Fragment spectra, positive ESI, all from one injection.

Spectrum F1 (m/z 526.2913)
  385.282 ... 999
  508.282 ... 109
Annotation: Ion formula probably C27H45NO7P+. This scan alone may not settle the call. Retention time: 6.5 min.

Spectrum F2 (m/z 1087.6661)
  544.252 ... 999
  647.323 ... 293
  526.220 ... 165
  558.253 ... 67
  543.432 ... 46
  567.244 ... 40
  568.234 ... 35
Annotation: The ion is C56H101N2O14P2+. This scan alone may not settle the call. Much of the strong signal is not assigned to this ion. Retention time: 6.7 min.

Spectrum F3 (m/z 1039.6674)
  184.073 ... 999 C5H15NO4P+
  520.339 ... 959
  104.107 ... 548 C5H14NO+
  521.342 ... 179
  502.329 ... 168
  503.332 ... 33
  185.077 ... 33
Annotation: Ion formula probably C52H101N2O14P2+. Likely class: Glycerophospholipids. Retention time: 6.7 min.

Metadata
Organism or sample type: Homo sapiens
Mass spectrometer: LTQ Velos ETD
Run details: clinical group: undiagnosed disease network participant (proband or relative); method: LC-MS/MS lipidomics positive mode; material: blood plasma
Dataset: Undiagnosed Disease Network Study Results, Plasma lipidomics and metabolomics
